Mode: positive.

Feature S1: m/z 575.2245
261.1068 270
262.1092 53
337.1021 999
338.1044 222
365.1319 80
Best ion formula, uncertain: C31H36NaO9+. (p = 0.60). Eluted at 281 s.
Annotated peaks: 337.1021 C18H18NaO5+

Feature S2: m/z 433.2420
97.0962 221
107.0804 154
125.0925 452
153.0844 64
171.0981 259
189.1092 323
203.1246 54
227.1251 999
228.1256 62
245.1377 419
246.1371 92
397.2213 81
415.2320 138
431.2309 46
Best ion formula, uncertain: C21H37O9+. This scan alone may not settle the call. Some main peaks are unassigned, so the spectrum may be mixed. Eluted at 312 s.

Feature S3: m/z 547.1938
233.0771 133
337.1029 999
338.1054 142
Candidate ion formulas, none certain: C23H35N2O11S+ (91% of fragment height). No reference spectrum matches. Eluted at 312 s.

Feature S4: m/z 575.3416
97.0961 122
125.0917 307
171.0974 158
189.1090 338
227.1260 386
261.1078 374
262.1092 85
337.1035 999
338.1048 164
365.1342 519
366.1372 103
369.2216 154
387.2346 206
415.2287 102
Composition C29H51O11+; not identified further. This scan alone may not settle the call. Some main peaks are unassigned, so the spectrum may be mixed. Eluted at 361 s.

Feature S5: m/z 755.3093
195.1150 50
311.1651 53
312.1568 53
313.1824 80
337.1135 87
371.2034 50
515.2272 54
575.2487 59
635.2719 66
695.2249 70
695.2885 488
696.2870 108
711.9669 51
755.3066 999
Composition C34H52NaO17+; not identified further. This scan alone may not settle the call. (p = 0.91). Eluted at 340 s.
Annotated peaks: 755.3066 precursor | 575.2487 C21H44NaO16+ | 515.2272 C19H40NaO14+ | 337.1135 C13H21O10+ | 312.1568 C16H24O6+•

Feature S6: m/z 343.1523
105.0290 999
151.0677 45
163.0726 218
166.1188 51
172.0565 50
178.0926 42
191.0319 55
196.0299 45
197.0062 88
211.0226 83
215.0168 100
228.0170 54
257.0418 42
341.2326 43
Best ion formula, uncertain: C20H23O5+. Some main peaks are unassigned, so the spectrum may be mixed. Eluted at 289 s.

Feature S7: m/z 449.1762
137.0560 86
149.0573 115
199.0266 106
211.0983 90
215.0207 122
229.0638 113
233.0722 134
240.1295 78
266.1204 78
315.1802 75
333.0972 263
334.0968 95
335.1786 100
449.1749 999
Best ion formula, uncertain: C21H30NaO9+. This scan alone may not settle the call. Eluted at 319 s.

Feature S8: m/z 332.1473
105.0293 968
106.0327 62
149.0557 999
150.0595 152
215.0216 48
Composition C18H22NO5+; not identified further. This scan alone may not settle the call. Some main peaks are unassigned, so the spectrum may be mixed. Eluted at 291 s.

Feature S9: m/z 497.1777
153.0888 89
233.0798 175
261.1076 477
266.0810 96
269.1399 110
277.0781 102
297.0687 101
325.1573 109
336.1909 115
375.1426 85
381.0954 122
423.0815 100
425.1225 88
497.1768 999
Best ion formula, uncertain: C25H30NaO9+. This scan alone may not settle the call. Eluted at 350 s.

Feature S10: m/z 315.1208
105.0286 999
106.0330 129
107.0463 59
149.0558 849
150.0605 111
Composition C18H19O5+; not identified further. This scan alone may not settle the call. Some main peaks are unassigned, so the spectrum may be mixed. Eluted at 321 s.

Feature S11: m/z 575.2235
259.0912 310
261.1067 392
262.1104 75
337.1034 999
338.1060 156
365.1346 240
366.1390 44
Best ion formula, uncertain: C31H36NaO9+. (p = 0.60). Eluted at 306 s.
Annotated peaks: 365.1346 C20H22NaO5+ | 337.1034 C18H18NaO5+

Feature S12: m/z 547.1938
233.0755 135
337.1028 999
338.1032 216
Candidate ion formulas, none certain: C23H35N2O11S+ (90% of fragment height). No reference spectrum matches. Eluted at 305 s.

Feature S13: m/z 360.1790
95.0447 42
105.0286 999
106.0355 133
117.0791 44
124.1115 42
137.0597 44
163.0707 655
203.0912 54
Best ion formula, uncertain: C20H26NO5+. This scan alone may not settle the call. Some main peaks are unassigned, so the spectrum may be mixed. Eluted at 300 s.

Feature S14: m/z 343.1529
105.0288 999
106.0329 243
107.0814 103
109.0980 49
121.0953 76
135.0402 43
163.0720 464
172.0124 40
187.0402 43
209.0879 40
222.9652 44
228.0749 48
Composition C20H23O5+; not identified further. Some main peaks are unassigned, so the spectrum may be mixed. Eluted at 350 s.

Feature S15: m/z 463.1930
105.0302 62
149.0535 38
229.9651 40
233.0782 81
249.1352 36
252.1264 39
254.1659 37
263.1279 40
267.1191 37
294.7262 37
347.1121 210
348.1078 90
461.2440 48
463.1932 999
No formula scored well. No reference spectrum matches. Eluted at 334 s.

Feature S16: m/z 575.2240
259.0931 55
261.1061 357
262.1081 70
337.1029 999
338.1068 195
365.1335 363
Ion C31H36NaO9+, likely [M+Na]+ of C31H36O9; structure open. (p = 0.77). Eluted at 315 s.
Annotated peaks: 365.1335 C20H22NaO5+ | 337.1029 C18H18NaO5+ | 259.0931 C13H16NaO4+

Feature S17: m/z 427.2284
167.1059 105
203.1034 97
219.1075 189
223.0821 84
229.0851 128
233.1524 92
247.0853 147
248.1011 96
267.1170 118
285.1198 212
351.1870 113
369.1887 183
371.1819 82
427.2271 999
Best ion formula, uncertain: C20H36NaO8+. Another ion of the same compound would help confirm this. Eluted at 299 s.

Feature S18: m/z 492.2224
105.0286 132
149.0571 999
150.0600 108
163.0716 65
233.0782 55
Composition C25H34NO9+; not identified further. This scan alone may not settle the call. Some main peaks are unassigned, so the spectrum may be mixed. Eluted at 357 s.

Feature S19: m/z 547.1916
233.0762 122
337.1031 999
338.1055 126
No formula scored well. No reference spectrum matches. Eluted at 272 s.

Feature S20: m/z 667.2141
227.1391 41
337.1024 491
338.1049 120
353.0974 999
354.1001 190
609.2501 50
Candidate ion formulas, none certain: C24H40N2NaO18+ (91% of fragment height). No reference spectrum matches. Eluted at 330 s.

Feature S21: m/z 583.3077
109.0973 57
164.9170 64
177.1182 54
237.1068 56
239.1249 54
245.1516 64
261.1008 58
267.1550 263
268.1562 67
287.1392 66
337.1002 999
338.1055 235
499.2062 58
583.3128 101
Best ion formula, uncertain: C28H48NaO11+. Another ion of the same compound would help confirm this. Some main peaks are unassigned, so the spectrum may be mixed. Eluted at 352 s.

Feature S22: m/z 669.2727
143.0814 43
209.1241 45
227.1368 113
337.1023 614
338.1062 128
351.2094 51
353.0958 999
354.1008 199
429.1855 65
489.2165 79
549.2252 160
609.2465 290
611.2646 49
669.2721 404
Best ion formula, uncertain: C30H46NaO15+. (p = 0.69). Eluted at 334 s.
Annotated peaks: 669.2721 precursor | 611.2646 C28H44NaO13+ loss of C2H2O2 | 489.2165 C19H37O14+ | 429.1855 C22H30NaO7+ | 351.2094 C27H27+

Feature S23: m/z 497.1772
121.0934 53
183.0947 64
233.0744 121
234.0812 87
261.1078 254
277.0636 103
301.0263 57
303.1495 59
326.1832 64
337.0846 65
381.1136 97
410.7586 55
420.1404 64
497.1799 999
No formula scored well. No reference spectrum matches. Eluted at 348 s.

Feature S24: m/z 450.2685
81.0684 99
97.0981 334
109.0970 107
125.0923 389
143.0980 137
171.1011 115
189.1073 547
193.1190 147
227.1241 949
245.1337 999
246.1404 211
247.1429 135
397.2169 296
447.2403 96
Best ion formula, uncertain: C21H40NO9+. This scan alone may not settle the call. Some main peaks are unassigned, so the spectrum may be mixed. Eluted at 308 s.

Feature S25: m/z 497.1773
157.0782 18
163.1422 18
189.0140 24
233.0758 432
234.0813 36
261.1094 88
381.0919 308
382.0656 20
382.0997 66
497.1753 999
Best ion formula, uncertain: C25H30NaO9+. This scan alone may not settle the call. (p = 0.80). Eluted at 355 s.
Annotated peaks: 497.1753 precursor | 382.0997 C19H19NaO7+• | 381.0919 C19H18NaO7+ | 261.1094 C13H18NaO4+

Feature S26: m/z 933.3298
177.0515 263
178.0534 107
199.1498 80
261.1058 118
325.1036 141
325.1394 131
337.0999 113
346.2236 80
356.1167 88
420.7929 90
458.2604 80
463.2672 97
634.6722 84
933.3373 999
No formula scored well. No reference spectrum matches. Eluted at 350 s.

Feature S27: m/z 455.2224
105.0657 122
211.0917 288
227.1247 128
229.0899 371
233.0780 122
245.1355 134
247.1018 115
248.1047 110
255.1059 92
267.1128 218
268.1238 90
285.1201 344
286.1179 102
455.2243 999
Best ion formula, uncertain: C21H36NaO9+. Another ion of the same compound would help confirm this. Eluted at 307 s.

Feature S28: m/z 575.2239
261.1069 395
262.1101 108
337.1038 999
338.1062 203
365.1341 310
Ion C31H36NaO9+, likely [M+Na]+ of C31H36O9; structure open. (p = 0.77). Eluted at 313 s.
Annotated peaks: 365.1341 C20H22NaO5+ | 337.1038 C18H18NaO5+

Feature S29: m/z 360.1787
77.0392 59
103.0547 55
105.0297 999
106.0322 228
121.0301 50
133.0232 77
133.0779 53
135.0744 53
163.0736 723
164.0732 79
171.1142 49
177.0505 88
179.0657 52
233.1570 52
Best ion formula, uncertain: C20H26NO5+. Some main peaks are unassigned, so the spectrum may be mixed. Eluted at 360 s.

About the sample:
Organism: Homo sapiens
Mass spectrometer: maXis
Study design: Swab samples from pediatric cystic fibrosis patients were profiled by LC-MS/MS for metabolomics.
Method: maXis LC-MS/MS
Clinical group: pediatric cystic fibrosis
Data set: Pediatric CF samples
MassIVE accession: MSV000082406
